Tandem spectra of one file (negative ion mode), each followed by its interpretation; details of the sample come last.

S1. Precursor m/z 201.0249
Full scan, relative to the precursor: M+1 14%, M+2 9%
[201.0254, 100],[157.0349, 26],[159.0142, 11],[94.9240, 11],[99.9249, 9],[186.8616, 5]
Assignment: Neutral losses: C2H2O to 159.0142, CO2 to 157.0349. No formula scored well. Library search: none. It comes off at 1.9 min. CE 30.

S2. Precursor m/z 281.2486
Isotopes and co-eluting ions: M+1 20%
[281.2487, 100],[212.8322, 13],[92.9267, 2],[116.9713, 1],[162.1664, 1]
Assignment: Likely inorganic or metal-containing ion. This scan alone may not settle the call. It comes off at 2.0 min. CE 30.

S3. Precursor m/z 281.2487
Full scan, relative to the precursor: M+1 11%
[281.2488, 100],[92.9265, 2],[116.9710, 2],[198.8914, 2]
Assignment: Ion formula probably C18H33O2-. It comes off at 1.8 min. CE 30.

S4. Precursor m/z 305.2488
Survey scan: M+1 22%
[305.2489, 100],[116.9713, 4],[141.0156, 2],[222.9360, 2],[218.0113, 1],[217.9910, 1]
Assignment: Composition C20H33O2-; not identified further. This scan alone may not settle the call. It comes off at 2.2 min. CE 30.

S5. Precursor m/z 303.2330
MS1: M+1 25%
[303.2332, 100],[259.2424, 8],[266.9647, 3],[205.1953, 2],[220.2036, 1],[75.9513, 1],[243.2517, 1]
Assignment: Ion C20H31O2-, likely [M-H]- of C20H32O2; structure open. Class: Fatty Acyls. This scan alone may not settle the call. It comes off at 1.8 min. CE 30.
Annotated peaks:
- 303.2332 precursor
- 259.2424 C19H31-
- 205.1953 C15H25-

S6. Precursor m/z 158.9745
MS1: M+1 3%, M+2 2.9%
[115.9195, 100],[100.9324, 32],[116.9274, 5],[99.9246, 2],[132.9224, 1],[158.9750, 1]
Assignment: Likely inorganic or metal-containing ion. It comes off at 1.9 min. CE 30.

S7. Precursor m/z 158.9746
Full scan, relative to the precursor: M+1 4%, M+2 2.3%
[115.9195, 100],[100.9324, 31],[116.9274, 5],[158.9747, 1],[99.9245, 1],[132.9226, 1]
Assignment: Likely inorganic or metal-containing ion. It comes off at 2.1 min. CE 30.

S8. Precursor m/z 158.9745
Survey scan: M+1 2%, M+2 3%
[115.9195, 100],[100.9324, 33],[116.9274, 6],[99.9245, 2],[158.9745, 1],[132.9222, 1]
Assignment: Likely inorganic or metal-containing ion. It comes off at 1.8 min. CE 30.

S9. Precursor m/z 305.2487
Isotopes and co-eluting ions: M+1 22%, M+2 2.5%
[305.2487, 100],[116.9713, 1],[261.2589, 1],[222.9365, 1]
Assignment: Ion formula probably C20H33O2-. It comes off at 2.1 min. CE 30.

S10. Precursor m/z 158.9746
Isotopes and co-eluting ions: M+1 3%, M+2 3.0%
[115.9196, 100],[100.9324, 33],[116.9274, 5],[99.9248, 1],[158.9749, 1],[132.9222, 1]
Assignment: Likely inorganic or metal-containing ion. It comes off at 2.2 min. CE 30.

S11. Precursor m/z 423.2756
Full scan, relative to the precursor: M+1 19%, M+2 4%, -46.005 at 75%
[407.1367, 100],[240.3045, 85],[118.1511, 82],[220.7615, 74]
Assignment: Ion formula probably C24H39O6-. Some main peaks are unassigned, so the spectrum may be mixed. It comes off at 1.9 min. CE 30.

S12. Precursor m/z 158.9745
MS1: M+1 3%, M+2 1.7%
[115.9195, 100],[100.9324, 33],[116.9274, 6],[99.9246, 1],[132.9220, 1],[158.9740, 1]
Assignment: Likely inorganic or metal-containing ion. It comes off at 2.1 min. CE 30.

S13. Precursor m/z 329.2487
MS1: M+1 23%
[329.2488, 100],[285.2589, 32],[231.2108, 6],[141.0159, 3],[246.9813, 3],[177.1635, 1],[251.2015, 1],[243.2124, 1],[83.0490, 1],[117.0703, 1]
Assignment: Ion C22H33O2-, likely [M-H]- of C22H34O2; structure open. It comes off at 2.0 min. CE 30.
Annotated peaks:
- 329.2488 precursor
- 285.2589 C21H33-

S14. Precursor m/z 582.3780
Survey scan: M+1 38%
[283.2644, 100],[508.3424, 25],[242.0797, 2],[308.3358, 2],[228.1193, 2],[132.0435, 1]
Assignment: A weak lead: LPC 18:0, C26H54NO7P, [M+CH3COO]-. It comes off at 1.9 min. CE 30.
Annotated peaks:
- 283.2644 C18H35O2-

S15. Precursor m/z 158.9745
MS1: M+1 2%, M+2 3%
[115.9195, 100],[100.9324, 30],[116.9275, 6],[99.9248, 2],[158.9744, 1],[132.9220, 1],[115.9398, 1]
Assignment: Likely inorganic or metal-containing ion. It comes off at 1.8 min. CE 30.

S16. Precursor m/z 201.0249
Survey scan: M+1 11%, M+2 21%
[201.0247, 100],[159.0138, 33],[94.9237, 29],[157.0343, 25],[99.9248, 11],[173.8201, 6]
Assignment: Neutral losses: C2H2O to 159.0138, CO2 to 157.0343. No formula scored well. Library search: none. It comes off at 1.9 min. CE 30.

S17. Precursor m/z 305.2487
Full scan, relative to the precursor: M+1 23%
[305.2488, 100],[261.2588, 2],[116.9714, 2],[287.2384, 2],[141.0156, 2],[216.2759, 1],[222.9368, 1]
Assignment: A weak lead: FA 20:3, C20H34O2, [M-H]-. It comes off at 2.2 min. CE 30.

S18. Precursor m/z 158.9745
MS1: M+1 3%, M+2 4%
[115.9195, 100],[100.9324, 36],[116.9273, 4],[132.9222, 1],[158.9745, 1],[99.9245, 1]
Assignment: Likely inorganic or metal-containing ion. It comes off at 2.2 min. CE 30.

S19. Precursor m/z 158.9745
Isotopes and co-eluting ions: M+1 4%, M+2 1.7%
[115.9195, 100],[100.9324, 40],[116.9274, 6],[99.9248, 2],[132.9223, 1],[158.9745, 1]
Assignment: Likely inorganic or metal-containing ion. It comes off at 2.0 min. CE 30.

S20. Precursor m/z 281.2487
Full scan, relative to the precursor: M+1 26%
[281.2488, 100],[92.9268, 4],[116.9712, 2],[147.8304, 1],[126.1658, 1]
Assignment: Composition C18H33O2-; not identified further. This scan alone may not settle the call. It comes off at 2.2 min. CE 30.

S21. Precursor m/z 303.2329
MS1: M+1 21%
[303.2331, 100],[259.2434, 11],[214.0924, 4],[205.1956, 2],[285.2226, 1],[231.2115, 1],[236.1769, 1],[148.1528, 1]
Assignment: Ion C20H31O2-, likely [M-H]- of C20H32O2; structure open. Class: Fatty Acyls. It comes off at 1.7 min. CE 30.
Annotated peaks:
- 303.2331 precursor
- 285.2226 C20H29O-
- 259.2434 C19H31-
- 231.2115 C17H27-
- 205.1956 C15H25-

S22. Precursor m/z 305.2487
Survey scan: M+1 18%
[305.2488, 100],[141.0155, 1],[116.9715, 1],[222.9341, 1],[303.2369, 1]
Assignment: Composition C20H33O2-; not identified further. This scan alone may not settle the call. It comes off at 2.1 min. CE 30.

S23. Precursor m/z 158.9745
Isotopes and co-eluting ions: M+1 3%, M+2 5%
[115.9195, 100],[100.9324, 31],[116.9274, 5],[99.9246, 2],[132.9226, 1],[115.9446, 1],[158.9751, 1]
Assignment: Likely inorganic or metal-containing ion. It comes off at 1.8 min. CE 30.

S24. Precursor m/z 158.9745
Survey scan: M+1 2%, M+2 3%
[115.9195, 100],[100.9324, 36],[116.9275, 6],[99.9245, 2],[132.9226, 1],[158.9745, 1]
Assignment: Likely inorganic or metal-containing ion. It comes off at 2.0 min. CE 30.

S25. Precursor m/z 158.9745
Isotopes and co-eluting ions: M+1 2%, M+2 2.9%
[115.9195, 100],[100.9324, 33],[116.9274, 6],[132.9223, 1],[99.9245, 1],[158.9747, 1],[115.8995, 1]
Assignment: Likely inorganic or metal-containing ion. It comes off at 1.9 min. CE 30.

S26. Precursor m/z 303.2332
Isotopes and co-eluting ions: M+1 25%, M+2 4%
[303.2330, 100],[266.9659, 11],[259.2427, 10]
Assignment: Ion C20H31O2-, likely [M-H]- of C20H32O2; structure open. It comes off at 1.9 min. CE 30.

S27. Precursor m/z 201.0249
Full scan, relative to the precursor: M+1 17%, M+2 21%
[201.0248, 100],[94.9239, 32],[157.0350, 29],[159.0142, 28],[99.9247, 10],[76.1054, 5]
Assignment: Neutral losses: C2H2O to 159.0142, CO2 to 157.0350. No formula scored well. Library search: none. It comes off at 1.8 min. CE 30.

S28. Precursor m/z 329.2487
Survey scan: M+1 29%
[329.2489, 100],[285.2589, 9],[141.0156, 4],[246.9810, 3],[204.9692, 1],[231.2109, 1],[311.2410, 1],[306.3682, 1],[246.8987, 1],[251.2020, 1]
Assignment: Ion formula probably C22H33O2-. This spectrum alone may not be enough to confirm it. It comes off at 1.9 min. CE 30.
Annotated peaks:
- 329.2489 precursor
- 285.2589 C21H33-
- 251.2020 C16H27O2-
- 231.2109 C17H27-

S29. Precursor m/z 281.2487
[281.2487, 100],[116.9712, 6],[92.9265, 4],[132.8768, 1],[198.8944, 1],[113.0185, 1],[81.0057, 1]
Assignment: Likely inorganic or metal-containing ion. It comes off at 2.2 min. CE 30.

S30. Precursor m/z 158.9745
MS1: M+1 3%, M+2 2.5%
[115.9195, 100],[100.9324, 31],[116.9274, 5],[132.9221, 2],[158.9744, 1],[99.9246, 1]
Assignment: Likely inorganic or metal-containing ion. It comes off at 2.1 min. CE 30.

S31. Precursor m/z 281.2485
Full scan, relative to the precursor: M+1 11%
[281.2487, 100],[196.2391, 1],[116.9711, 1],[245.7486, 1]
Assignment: Composition C18H33O2-; not identified further. This scan alone may not settle the call. It comes off at 2.1 min. CE 30.

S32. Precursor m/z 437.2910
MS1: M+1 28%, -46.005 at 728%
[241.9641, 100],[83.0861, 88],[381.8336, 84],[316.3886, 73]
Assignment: Ion formula probably C25H41O6-. Some main peaks are unassigned, so the spectrum may be mixed. It comes off at 2.0 min. CE 30.

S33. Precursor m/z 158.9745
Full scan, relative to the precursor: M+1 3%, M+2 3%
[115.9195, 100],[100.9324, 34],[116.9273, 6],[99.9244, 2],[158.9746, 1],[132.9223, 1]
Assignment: Likely inorganic or metal-containing ion. It comes off at 1.9 min. CE 30.

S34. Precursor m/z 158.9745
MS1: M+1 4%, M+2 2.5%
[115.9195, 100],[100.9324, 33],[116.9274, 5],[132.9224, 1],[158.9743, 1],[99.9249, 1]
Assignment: Likely inorganic or metal-containing ion. It comes off at 2.3 min. CE 30.

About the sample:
Organism: Homo sapiens
Instrument: Thermo Q Exactive HF hybrid Orbitrap
Material: iPSC-derived cardiomyocytes
Mass range: lowmz
Time: 12 days
Method: reversed phase C18, negative mode
Treatment: fatty acid supplementation
Genotype: HADHA mutant
Title: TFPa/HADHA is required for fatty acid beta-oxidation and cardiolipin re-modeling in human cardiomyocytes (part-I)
